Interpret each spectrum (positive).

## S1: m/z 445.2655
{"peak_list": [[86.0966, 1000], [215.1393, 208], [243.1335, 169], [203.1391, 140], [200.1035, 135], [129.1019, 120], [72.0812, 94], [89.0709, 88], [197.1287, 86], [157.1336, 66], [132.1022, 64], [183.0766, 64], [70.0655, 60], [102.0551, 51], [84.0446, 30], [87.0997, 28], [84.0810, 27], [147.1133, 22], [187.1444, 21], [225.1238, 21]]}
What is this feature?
Ion C20H37N4O7+, likely [M+H]+ of C20H36N4O7; structure open. (p = 0.89). RT = 156 s.
Peak assignments: 70.0655 = C4H8N+; 72.0812 = C4H10N+; 86.0966 = C5H12N+; 89.0709 = C3H9N2O+; 102.0551 = C4H8NO2+; 129.1019 = C6H13N2O+; 132.1022 = C6H14NO2+; 157.1336 = C8H17N2O+; 183.0766 = C8H11N2O3+; 197.1287 = C10H17N2O2+; 200.1035 = C8H14N3O3+; 203.1391 = C9H19N2O3+; 215.1393 = C10H19N2O3+; 243.1335 = C11H19N2O4+
Chance of each structure for C20H36N4O7 [M+H]+: CCC(C)C(NC(=O)C(C)NC(=O)C(CCC(=O)O)NC(=O)C(N)CC(C)C)C(=O)O (in silico), p=10%; not listed, p=90%

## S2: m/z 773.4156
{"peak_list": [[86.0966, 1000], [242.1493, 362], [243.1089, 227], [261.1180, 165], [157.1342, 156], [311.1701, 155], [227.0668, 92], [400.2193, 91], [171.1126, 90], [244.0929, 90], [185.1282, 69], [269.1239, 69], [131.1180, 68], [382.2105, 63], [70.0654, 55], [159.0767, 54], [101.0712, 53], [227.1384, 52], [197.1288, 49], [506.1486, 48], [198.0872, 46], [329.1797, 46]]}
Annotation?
Ion formula probably C32H57N10O12+. (p = 0.52). RT = 157 s.
Peak assignments: 70.0654 = C4H8N+; 86.0966 = C5H12N+; 101.0712 = C4H9N2O+; 131.1180 = C6H15N2O+; 157.1342 = C8H17N2O+; 159.0767 = C6H11N2O3+; 171.1126 = C8H15N2O2+; 185.1282 = C9H17N2O2+; 197.1288 = C10H17N2O2+; 198.0872 = C8H12N3O3+; 227.1384 = C11H19N2O3+; 242.1493 = C11H20N3O3+; 243.1089 = C9H15N4O4+; 244.0929 = C9H14N3O5+; 261.1180 = C7H15N7O4+•; 382.2105 = C18H24N9O+; 506.1486 = C16H24N7O12+

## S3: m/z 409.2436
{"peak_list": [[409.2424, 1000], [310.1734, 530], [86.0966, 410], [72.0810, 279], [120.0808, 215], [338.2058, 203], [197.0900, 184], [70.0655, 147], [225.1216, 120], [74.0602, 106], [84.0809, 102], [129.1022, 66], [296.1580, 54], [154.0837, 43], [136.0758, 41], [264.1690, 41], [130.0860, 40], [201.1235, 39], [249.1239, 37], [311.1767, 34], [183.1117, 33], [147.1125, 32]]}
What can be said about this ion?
Low-mass fragments fit 147.1125 C6H15N2O2+, 136.0758 C8H10NO+, 129.1022 C6H13N2O+, 120.0808 C8H10N+, 86.0966 C5H12N+, 84.0809 C5H10N+, 74.0602 C3H8NO+, 72.0810 C4H10N+, 70.0655 C4H8N+. RT = 157 s

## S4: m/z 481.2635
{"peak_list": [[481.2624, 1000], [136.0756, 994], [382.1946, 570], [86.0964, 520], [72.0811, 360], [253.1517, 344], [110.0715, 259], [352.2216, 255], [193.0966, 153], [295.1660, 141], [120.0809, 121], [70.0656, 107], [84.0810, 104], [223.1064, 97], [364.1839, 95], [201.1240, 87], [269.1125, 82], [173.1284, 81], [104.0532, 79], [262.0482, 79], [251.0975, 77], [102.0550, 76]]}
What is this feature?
Ion formula probably C21H38N4NaO7+. Another ion of the same compound would help confirm this. (p = 0.72). RT = 162 s.
Peak assignments: 70.0656 = C4H8N+; 72.0811 = C4H10N+; 84.0810 = C5H10N+; 86.0964 = C5H12N+; 102.0550 = C4H8NO2+; 110.0715 = C5H8N3+; 120.0809 = C8H10N+; 136.0756 = C8H10NO+; 173.1284 = C8H17N2O2+; 193.0966 = C10H13N2O2+; 201.1240 = C9H17N2O3+; 269.1125 = C12H17N2O5+; 352.2216 = C16H31N3NaO4+; 364.1839 = C16H27N3NaO5+; 382.1946 = C16H29N3NaO6+ (C5H9NO lost); 481.2624 = C21H38N4NaO7+ (precursor)

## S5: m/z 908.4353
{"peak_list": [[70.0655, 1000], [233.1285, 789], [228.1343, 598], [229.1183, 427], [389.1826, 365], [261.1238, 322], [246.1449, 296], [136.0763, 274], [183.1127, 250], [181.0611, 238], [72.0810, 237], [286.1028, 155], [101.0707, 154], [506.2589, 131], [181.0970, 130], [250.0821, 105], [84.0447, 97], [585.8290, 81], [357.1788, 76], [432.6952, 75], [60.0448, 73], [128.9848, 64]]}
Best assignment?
Ion formula probably C40H62N9O15+. (p = 0.57). RT = 167 s.
Peak assignments: 60.0448 = C2H6NO+; 70.0655 = C4H8N+; 72.0810 = C4H10N+; 84.0447 = C4H6NO+; 101.0707 = C4H9N2O+; 136.0763 = C8H10NO+; 181.0611 = C8H9N2O3+; 181.0970 = C9H13N2O2+; 183.1127 = C9H15N2O2+; 228.1343 = C10H18N3O3+; 229.1183 = C10H17N2O4+; 233.1285 = C13H17N2O2+; 246.1449 = C10H20N3O4+; 250.0821 = C11H12N3O4+; 261.1238 = C14H17N2O3+; 286.1028 = C11H16N3O6+; 357.1788 = C16H21N8O2+

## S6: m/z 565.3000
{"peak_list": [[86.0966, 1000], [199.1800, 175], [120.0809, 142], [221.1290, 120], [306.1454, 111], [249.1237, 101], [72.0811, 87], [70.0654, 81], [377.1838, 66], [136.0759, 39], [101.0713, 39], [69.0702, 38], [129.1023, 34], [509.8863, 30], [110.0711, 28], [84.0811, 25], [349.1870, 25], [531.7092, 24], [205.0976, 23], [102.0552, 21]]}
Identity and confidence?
Ion C26H41N6O8+, likely [M+H]+ of C26H40N6O8; structure open. Class: Polypeptides. (p = 0.89). RT = 168 s.
Peak assignments: 70.0654 = C4H8N+; 72.0811 = C4H10N+; 86.0966 = C5H12N+; 120.0809 = C8H10N+; 199.1800 = C11H23N2O+; 221.1290 = C12H17N2O2+; 249.1237 = C13H17N2O3+; 306.1454 = C15H20N3O4+

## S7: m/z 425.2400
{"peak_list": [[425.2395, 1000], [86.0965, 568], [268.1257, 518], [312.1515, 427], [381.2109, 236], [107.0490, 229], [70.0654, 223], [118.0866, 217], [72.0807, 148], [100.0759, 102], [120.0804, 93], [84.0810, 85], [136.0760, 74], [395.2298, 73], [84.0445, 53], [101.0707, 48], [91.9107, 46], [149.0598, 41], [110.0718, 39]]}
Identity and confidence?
Ion formula probably C20H33N4O6+. Another ion of the same compound would help confirm this. (p = 0.67). RT = 172 s.
Peak assignments: 70.0654 = C4H8N+; 72.0807 = C4H10N+; 84.0445 = C4H6NO+; 84.0810 = C5H10N+; 86.0965 = C5H12N+; 100.0759 = C5H10NO+; 101.0707 = C4H9N2O+; 107.0490 = C7H7O+; 110.0718 = C5H8N3+; 118.0866 = C5H12NO2+; 120.0804 = C8H10N+; 136.0760 = C8H10NO+; 149.0598 = C9H9O2+; 395.2298 = C19H31N4O5+ (CH2O lost); 425.2395 = C20H33N4O6+ (precursor)

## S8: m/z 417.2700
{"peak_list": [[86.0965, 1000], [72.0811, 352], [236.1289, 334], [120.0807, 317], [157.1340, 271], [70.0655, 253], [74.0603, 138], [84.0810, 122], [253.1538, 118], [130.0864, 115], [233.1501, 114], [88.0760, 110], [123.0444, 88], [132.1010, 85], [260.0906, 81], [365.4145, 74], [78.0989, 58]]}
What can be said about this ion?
Low-mass fragments fit 157.1340 C8H17N2O+, 130.0864 C6H12NO2+, 123.0444 C7H7O2+, 120.0807 C8H10N+, 88.0760 C4H10NO+, 86.0965 C5H12N+, 84.0810 C5H10N+, 74.0603 C3H8NO+, 72.0811 C4H10N+, 70.0655 C4H8N+. Candidate ion formulas, none certain: C19H37N4O6+ (81% of fragment height). RT = 174 s

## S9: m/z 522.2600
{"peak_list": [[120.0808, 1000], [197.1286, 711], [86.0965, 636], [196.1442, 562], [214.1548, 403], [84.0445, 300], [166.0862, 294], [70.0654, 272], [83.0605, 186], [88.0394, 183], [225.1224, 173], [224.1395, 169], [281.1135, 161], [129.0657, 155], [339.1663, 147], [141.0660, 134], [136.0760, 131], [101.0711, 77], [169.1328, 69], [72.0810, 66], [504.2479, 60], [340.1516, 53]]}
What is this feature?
Low-mass fragments fit 141.0660 C6H9N2O2+, 136.0760 C8H10NO+, 129.0657 C5H9N2O2+, 120.0808 C8H10N+, 101.0711 C4H9N2O+, 88.0394 C3H6NO2+, 86.0965 C5H12N+, 84.0445 C4H6NO+, 83.0605 C4H7N2+, 72.0810 C4H10N+, 70.0654 C4H8N+. Candidate ion formulas, none certain: C29H36N3O6+ (100% of fragment height). RT = 179 s

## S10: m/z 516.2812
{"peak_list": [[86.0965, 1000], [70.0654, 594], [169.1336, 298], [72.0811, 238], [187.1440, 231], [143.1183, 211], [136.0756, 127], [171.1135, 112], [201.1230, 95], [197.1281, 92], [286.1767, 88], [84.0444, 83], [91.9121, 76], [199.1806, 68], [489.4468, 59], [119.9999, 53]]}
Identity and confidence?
Ion C26H38N5O6+, likely [M+H]+ of C26H37N5O6; structure open. Class: Carboxylic acids and derivatives. A better scan would help confirm this. (p = 0.89). RT = 186 s.
Peak assignments: 70.0654 = C4H8N+; 72.0811 = C4H10N+; 84.0444 = C4H6NO+; 86.0965 = C5H12N+; 136.0756 = C8H10NO+; 143.1183 = C7H15N2O+; 169.1336 = C9H17N2O+; 171.1135 = C8H15N2O2+; 187.1440 = C9H19N2O2+; 197.1281 = C10H17N2O2+; 199.1806 = C11H23N2O+; 201.1230 = C9H17N2O3+; 286.1767 = C13H24N3O4+

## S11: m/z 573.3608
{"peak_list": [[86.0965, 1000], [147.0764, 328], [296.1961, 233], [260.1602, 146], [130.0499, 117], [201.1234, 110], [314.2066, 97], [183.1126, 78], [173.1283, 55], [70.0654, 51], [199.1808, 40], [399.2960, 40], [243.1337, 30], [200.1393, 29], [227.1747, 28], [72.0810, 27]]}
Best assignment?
Ion formula probably C26H49N6O8+. This spectrum alone may not be enough to confirm it. (p = 0.73). RT = 187 s.
Peak assignments: 70.0654 = C4H8N+; 86.0965 = C5H12N+; 130.0499 = C5H8NO3+; 147.0764 = C5H11N2O3+; 173.1283 = C8H17N2O2+; 183.1126 = C9H15N2O2+; 199.1808 = C11H23N2O+; 201.1234 = C9H17N2O3+; 260.1602 = C11H22N3O4+; 296.1961 = C15H26N3O3+; 314.2066 = C15H28N3O4+; 399.2960 = C20H39N4O4+
Chance of each structure for C26H48N6O8 [M+H]+: CCC(C)C(N)C(=O)NC(C(=O)NC(C)C(=O)NC(CCC(=O)O)C(=O)NC(CCCCN)C(=O)O)C(C)CC, p=30%; not listed, p=70%

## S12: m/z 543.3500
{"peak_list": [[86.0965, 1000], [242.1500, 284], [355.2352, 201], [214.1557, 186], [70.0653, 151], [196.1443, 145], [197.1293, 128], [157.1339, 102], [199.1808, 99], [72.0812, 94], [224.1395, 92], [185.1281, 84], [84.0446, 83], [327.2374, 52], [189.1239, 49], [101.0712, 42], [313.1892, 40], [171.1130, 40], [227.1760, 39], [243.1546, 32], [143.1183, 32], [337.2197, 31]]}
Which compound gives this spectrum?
Ion C25H47N6O7+, likely [M+H]+ of C25H46N6O7; structure open. (p = 0.74). RT = 189 s.
Peak assignments: 70.0653 = C4H8N+; 72.0812 = C4H10N+; 84.0446 = C4H6NO+; 86.0965 = C5H12N+; 101.0712 = C4H9N2O+; 157.1339 = C8H17N2O+; 185.1281 = C9H17N2O2+; 189.1239 = C8H17N2O3+; 196.1443 = C10H18N3O+; 197.1293 = C10H17N2O2+; 199.1808 = C11H23N2O+; 214.1557 = C10H20N3O2+; 224.1395 = C11H18N3O2+; 242.1500 = C11H20N3O3+

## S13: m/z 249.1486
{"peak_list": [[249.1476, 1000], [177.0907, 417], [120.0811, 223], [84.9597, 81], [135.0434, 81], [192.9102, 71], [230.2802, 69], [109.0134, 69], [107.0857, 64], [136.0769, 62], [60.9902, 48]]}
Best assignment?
Low-mass fragments fit 107.0857 C8H11+. RT = 189 s

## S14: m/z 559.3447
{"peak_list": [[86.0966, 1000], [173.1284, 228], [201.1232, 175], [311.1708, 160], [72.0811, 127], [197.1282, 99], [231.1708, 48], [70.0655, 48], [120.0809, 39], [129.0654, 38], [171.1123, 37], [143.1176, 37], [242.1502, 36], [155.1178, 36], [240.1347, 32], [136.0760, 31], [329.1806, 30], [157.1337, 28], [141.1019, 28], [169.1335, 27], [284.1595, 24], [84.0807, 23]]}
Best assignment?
Ion formula probably C25H47N6O8+. This spectrum alone may not be enough to confirm it. (p = 0.65). RT = 194 s.
Peak assignments: 70.0655 = C4H8N+; 72.0811 = C4H10N+; 86.0966 = C5H12N+; 173.1284 = C8H17N2O2+; 197.1282 = C10H17N2O2+; 201.1232 = C9H17N2O3+; 231.1708 = C11H23N2O3+

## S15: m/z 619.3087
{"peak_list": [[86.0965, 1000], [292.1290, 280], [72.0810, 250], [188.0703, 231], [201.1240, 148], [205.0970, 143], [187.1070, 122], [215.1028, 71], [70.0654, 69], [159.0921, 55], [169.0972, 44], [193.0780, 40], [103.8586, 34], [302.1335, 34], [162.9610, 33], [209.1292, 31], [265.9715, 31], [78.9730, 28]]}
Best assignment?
Low-mass fragments fit 159.0921 C10H11N2+, 86.0965 C5H12N+, 72.0810 C4H10N+, 70.0654 C4H8N+. RT = 198 s

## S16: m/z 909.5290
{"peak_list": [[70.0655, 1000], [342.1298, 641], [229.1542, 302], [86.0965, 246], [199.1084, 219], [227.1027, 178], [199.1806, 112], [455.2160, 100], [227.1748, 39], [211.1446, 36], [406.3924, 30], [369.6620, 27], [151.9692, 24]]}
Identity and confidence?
Low-mass fragments fit 86.0965 C5H12N+, 70.0655 C4H8N+. RT = 221 s

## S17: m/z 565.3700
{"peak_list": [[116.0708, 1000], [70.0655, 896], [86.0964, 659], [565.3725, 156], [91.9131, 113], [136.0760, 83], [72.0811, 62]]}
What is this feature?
Low-mass fragments fit 136.0760 C8H10NO+, 116.0708 C5H10NO2+, 86.0964 C5H12N+, 72.0811 C4H10N+, 70.0655 C4H8N+. Candidate ion formulas, none certain: C27H53N2O10+ (91% of fragment height). RT = 226 s

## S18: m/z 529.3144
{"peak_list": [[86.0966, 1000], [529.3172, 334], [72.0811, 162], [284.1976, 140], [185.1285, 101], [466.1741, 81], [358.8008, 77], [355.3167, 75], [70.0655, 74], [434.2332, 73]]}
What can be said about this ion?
Low-mass fragments fit 86.0966 C5H12N+, 72.0811 C4H10N+, 70.0655 C4H8N+. RT = 232 s

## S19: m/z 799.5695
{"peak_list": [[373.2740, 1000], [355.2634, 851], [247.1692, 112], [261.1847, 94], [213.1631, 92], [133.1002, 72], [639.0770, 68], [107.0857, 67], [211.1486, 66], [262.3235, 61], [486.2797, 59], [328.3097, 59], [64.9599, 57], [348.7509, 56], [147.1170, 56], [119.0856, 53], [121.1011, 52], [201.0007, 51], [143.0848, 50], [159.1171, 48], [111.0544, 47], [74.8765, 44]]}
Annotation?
Low-mass fragments fit 147.1170 C11H15+, 121.1011 C9H13+, 119.0856 C9H11+, 107.0857 C8H11+. RT = 263 s

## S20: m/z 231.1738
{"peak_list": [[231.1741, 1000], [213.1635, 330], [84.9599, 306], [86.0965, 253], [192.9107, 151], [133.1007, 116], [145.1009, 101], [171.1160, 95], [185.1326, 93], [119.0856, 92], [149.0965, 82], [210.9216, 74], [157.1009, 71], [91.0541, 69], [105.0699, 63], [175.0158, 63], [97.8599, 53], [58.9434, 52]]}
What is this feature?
Losses from the precursor: H2O to 213.1635, C2H6O to 185.1326. Low-mass fragments fit 157.1009 C12H13+, 149.0965 C10H13O+, 145.1009 C11H13+, 133.1007 C10H13+, 119.0856 C9H11+, 105.0699 C8H9+, 91.0541 C7H7+. RT = 268 s

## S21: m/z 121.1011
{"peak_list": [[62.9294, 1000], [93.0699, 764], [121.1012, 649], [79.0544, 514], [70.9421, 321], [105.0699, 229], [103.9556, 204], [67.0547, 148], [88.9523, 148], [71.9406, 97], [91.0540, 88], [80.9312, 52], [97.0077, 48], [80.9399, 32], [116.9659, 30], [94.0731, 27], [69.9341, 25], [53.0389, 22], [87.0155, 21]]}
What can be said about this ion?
The ion is C9H13+. A better scan would help confirm this. RT = 303 s

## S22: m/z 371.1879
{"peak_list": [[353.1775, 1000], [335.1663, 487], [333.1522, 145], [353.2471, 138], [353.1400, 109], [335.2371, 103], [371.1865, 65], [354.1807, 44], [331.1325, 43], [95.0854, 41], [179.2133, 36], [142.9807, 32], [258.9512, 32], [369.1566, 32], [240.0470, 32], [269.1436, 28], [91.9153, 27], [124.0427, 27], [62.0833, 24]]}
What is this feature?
Losses from the precursor: H2O to 353.1775, 2 H2O to 335.1663. Candidate ion formulas, none certain: C19H31O5S+ (43% of fragment height). RT = 310 s

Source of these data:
Sample origin: Mus musculus
Acquired on: Q Exactive
Latitude and longitude as deposited: 40.10 N, 107.25 W
Time: day -1
Setting: chronic disruption of rhythms
Material: feces
Social defeat: SD
Method: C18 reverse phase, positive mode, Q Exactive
Strain: C57BL/6N
Treatment: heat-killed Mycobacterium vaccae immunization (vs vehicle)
Project: ONR Primary - Stool
